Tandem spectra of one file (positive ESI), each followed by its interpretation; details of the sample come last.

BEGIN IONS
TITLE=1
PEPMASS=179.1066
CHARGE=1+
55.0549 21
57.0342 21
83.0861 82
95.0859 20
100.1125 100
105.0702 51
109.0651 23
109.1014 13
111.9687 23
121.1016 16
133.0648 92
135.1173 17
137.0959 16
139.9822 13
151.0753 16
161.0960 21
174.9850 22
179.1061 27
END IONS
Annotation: Ion C11H15O2+, likely [M+H]+ of C11H14O2; structure open. Elutes at 458 s.
Assigned peaks: 55.0549 C4H7+ (loss of C7H8O2); 57.0342 C3H5O+ (loss of C8H10O); 83.0861 C6H11+ (loss of C5H4O2); 95.0859 C7H11+ (loss of C4H4O2); 105.0702 C8H9+ (loss of C3H6O2); 109.0651 C7H9O+ (loss of C4H6O); 109.1014 C8H13+ (loss of C3H2O2); 121.1016 C9H13+ (loss of C2H2O2); 133.0648 C9H9O+ (loss of C2H6O); 135.1173 C10H15+ (loss of CO2); 137.0959 C9H13O+ (loss of C2H2O); 151.0753 C9H11O2+ (loss of C2H4); 161.0960 C11H13O+ (loss of H2O); 179.1061 C11H15O2+ (precursor)

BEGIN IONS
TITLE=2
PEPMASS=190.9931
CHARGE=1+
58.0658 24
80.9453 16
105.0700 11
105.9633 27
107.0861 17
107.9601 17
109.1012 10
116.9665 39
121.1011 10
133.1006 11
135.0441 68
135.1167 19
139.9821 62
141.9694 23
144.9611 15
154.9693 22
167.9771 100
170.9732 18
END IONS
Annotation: Reads as inorganic or metal-containing ion. Elutes at 459 s.

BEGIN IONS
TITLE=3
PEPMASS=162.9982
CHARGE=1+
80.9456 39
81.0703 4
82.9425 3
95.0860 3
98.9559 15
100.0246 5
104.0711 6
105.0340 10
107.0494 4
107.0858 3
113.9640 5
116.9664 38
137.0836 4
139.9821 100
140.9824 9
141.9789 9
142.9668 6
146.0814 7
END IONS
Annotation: Reads as inorganic or metal-containing ion. Elutes at 459 s.

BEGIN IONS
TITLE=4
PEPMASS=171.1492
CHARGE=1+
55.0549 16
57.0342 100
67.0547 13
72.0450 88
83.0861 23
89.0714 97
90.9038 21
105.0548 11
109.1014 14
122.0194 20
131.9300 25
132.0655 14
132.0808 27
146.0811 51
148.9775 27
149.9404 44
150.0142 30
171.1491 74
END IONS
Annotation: Ion C9H19N2O+, likely [M+H]+ of C9H18N2O; structure open. Elutes at 460 s.
Assigned peaks: 55.0549 C4H7+ (loss of C5H12N2O); 57.0342 C3H5O+ (loss of C6H14N2); 67.0547 C5H7+ (loss of C4H12N2O); 72.0450 C3H6NO+ (loss of C6H13N); 83.0861 C6H11+ (loss of C3H8N2O); 89.0714 C3H9N2O+ (loss of C6H10); 109.1014 C8H13+ (loss of CH6N2O); 171.1491 C9H19N2O+ (precursor)

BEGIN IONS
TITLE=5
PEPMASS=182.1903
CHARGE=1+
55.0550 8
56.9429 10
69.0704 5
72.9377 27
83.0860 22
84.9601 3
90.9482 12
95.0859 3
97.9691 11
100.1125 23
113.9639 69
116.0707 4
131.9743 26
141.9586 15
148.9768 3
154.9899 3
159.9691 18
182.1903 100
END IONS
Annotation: Tentative composition C12H24N+. Some main peaks are unassigned, so the spectrum may be mixed. Elutes at 462 s.

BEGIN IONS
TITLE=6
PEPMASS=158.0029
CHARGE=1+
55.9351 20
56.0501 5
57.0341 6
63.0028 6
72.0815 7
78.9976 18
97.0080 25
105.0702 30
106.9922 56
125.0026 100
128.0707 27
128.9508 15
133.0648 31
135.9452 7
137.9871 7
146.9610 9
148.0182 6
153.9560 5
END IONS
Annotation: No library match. Formula: undetermined. Elutes at 463 s.

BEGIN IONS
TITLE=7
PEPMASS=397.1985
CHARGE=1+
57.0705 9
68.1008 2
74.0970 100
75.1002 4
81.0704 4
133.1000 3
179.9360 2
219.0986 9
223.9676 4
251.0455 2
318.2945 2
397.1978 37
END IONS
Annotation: Tentative composition C22H30NaO5+. Another ion of the same compound would help confirm this. Some main peaks are unassigned, so the spectrum may be mixed. Elutes at 466 s.

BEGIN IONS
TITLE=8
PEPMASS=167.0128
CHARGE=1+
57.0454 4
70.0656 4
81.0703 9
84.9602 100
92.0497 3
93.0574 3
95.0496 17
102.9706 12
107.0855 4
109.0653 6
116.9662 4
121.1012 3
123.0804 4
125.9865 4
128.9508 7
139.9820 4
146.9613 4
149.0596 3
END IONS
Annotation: Reads as inorganic or metal-containing ion. This scan alone may not settle the call. Elutes at 466 s.

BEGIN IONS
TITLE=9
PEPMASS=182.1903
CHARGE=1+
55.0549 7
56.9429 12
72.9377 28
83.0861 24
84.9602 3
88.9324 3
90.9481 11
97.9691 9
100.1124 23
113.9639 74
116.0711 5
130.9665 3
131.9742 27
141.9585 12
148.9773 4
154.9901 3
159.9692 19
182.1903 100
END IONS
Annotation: Tentative composition C12H24N+. Some main peaks are unassigned, so the spectrum may be mixed. Elutes at 467 s.

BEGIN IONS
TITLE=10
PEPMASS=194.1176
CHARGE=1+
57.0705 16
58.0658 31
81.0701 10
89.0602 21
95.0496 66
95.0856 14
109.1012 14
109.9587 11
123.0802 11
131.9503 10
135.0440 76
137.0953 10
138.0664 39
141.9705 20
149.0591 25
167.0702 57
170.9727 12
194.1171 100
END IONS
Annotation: Ion C11H16NO2+, likely [M+H]+ of C11H15NO2; structure open. Elutes at 468 s.
Assigned peaks: 57.0705 C4H9+ (loss of C7H7NO2); 58.0658 C3H8N+ (loss of C8H8O2); 81.0701 C6H9+ (loss of C5H7NO2); 95.0496 C6H7O+ (loss of C5H9NO); 95.0856 C7H11+ (loss of C4H5NO2); 109.1012 C8H13+ (loss of C3H3NO2); 123.0802 C8H11O+ (loss of C3H5NO); 135.0440 C8H7O2+ (loss of C3H9N); 194.1171 C11H16NO2+ (precursor)

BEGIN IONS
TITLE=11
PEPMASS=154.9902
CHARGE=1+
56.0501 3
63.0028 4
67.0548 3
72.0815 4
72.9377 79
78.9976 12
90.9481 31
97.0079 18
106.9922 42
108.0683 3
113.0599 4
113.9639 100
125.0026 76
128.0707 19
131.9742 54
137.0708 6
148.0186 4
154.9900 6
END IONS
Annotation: Likely iron adduct ion: FeC4H7N2O+. Elutes at 468 s.

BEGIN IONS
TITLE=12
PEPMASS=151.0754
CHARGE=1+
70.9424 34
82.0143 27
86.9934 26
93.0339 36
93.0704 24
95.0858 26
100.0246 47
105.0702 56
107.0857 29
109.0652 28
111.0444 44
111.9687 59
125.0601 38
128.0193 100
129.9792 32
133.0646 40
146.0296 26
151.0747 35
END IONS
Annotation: Ion formula C9H11O2+; adduct and structure open. May be an in-source fragment. Elutes at 468 s.

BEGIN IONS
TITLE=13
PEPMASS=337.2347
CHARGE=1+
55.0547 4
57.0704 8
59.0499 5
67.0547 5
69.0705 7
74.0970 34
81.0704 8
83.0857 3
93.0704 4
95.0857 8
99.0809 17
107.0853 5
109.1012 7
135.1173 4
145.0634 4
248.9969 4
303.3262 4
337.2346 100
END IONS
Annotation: Tentative composition C18H34NaO4+. Another ion of the same compound would help confirm this. Elutes at 469 s.
Assigned peaks: 55.0547 C4H7+; 57.0704 C4H9+; 59.0499 C3H7O+; 67.0547 C5H7+; 69.0705 C5H9+; 81.0704 C6H9+; 83.0857 C6H11+; 93.0704 C7H9+; 95.0857 C7H11+; 99.0809 C6H11O+; 107.0853 C8H11+; 109.1012 C8H13+; 135.1173 C10H15+; 337.2346 C18H34NaO4+ (precursor)

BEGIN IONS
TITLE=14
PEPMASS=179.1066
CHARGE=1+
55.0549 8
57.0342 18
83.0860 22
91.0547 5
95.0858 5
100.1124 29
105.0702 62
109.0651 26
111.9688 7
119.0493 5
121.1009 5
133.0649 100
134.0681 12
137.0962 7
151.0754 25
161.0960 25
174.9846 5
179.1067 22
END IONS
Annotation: Ion C11H15O2+, likely [M+H]+ of C11H14O2; structure open. Elutes at 469 s.
Assigned peaks: 55.0549 C4H7+ (loss of C7H8O2); 57.0342 C3H5O+ (loss of C8H10O); 83.0860 C6H11+ (loss of C5H4O2); 91.0547 C7H7+ (loss of C4H8O2); 95.0858 C7H11+ (loss of C4H4O2); 105.0702 C8H9+ (loss of C3H6O2); 109.0651 C7H9O+ (loss of C4H6O); 119.0493 C8H7O+ (loss of C3H8O); 121.1009 C9H13+ (loss of C2H2O2); 133.0649 C9H9O+ (loss of C2H6O); 137.0962 C9H13O+ (loss of C2H2O); 151.0754 C9H11O2+ (loss of C2H4); 161.0960 C11H13O+ (loss of H2O); 179.1067 C11H15O2+ (precursor)

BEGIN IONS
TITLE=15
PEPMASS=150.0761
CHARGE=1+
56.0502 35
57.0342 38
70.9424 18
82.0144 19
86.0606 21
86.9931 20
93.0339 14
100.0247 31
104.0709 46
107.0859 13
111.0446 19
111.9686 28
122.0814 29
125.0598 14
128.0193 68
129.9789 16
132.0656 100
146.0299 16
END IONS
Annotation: Ion C5H12NO4+, likely [M+H]+ of C5H11NO4; structure open. Some main peaks are unassigned, so the spectrum may be mixed. Elutes at 470 s.

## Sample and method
Source given for the study: environmental samples
MS platform: Q Exactive HF
Study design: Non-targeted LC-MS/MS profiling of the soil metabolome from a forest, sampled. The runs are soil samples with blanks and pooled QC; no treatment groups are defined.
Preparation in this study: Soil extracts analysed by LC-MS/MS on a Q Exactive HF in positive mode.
Material: forest soil
Method: positive mode LC-MS/MS, Q Exactive HF
Setting: forest
Study: Tuebingen Forest Soil Meta-Metabolome
Keywords: Soil, Meta-Metabolome
